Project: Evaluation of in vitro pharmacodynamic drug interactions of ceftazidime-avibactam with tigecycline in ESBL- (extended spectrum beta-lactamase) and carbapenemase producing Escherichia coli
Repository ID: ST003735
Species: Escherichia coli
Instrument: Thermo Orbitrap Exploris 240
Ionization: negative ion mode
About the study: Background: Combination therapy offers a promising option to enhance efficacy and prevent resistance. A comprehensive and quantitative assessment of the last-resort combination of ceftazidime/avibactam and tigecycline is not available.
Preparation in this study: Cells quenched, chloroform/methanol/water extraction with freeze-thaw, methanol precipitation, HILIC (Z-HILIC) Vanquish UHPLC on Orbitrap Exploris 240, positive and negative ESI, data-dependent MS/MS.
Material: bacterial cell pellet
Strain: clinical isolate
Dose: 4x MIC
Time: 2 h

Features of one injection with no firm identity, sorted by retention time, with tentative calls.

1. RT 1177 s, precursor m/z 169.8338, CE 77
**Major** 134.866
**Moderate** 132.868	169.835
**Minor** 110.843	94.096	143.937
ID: Reads as inorganic or metal-containing ion. A better scan would help confirm this.

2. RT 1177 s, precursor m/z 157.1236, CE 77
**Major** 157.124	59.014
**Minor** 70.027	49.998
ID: Likely formula C9H18O2 ([M-H]-, ion C9H17O2-). The spectrum may be mixed.
Chance of each structure for C9H18O2 [M-H]-: Heptyl acetate, CCCCCCCOC(C)=O 28%; not listed 72%
Annotated peaks: 59.014 C2H3O2- (C7H14 lost); 157.124 precursor

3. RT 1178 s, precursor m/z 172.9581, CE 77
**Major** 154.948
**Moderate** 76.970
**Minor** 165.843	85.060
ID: Reads as inorganic or metal-containing ion.

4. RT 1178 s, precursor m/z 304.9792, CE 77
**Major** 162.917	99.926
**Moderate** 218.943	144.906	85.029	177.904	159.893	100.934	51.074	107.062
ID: Reads as inorganic or metal-containing ion.

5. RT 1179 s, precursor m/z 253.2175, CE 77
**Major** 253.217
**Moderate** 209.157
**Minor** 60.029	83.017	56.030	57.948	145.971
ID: Ion formula probably C16H29O2-.

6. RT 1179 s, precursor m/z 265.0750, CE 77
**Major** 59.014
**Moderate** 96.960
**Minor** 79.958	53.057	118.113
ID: Likely formula C10H18O6S ([M-H]-, ion C10H17O6S-). A better scan would help confirm this.
Annotated peaks: 59.014 C2H3O2-; 96.960 HO4S- (C10H16O2 lost)

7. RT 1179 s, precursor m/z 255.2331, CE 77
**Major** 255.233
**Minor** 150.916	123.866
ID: Ion formula C16H31O2-; adduct and structure open. A better scan would help confirm this.

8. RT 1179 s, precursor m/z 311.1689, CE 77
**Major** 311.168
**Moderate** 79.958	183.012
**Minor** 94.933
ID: Likely formula C17H28O3S ([M-H]-, ion C17H27O3S-). Class: Benzene and substituted derivatives.
Chance of each structure for C17H28O3S [M-H]-: 4-undecylbenzenesulfonic acid, CCCCCCCCCCCc1ccc(S(=O)(=O)O)cc1 8%; 2-undecan-4-ylbenzenesulfonic acid, CCCCCCCC(CCC)c1ccccc1S(=O)(=O)O 5%; 3-hexyl-2-pentylbenzenesulfonic acid, CCCCCCc1cccc(S(=O)(=O)O)c1CCCCC 4%; 2-undecan-6-ylbenzenesulfonic acid, CCCCCC(CCCCC)c1ccccc1S(=O)(=O)O 4%; not listed 79%
Annotated peaks: 183.012 C8H7O3S- (C9H20 lost); 311.168 precursor

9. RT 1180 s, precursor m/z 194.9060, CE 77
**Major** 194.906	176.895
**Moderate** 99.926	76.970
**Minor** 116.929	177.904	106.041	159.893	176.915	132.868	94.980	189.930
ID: Reads as inorganic or metal-containing ion.

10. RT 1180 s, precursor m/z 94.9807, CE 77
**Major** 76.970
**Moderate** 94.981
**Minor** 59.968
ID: Ion formula CH3O3S-; adduct and structure open. A better scan would help confirm this.
Chance of each structure for CH4O3S [M-H]-: Methanesulfonic acid, CS(=O)(=O)O 15%; C=S(=O)(O)O 3%; not listed 82%
Annotated peaks: 76.970 CHO2S- (H2O lost); 94.981 precursor

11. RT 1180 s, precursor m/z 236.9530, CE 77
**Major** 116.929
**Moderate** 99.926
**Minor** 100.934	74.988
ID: Reads as inorganic or metal-containing ion. A better scan would help confirm this.

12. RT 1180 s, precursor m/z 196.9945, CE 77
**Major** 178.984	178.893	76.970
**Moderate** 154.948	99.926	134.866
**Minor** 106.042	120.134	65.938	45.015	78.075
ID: Reads as inorganic or metal-containing ion. The spectrum may be mixed.

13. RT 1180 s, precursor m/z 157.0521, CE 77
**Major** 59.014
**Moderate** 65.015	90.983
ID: Ion formula C8H5N4-; adduct and structure open. A better scan would help confirm this. The spectrum may be mixed.

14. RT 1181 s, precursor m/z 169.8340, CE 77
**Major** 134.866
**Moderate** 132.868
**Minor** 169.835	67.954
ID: Reads as inorganic or metal-containing ion. A better scan would help confirm this.

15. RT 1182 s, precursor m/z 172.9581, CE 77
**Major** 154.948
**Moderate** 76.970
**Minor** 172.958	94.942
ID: Reads as inorganic or metal-containing ion. A better scan would help confirm this.

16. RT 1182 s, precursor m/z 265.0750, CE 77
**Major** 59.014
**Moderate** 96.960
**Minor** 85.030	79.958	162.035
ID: Likely formula C10H18O6S ([M-H]-, ion C10H17O6S-). A better scan would help confirm this.
Annotated peaks: 59.014 C2H3O2-; 85.030 C4H5O2- (C6H12O4S lost); 96.960 HO4S- (C10H16O2 lost)
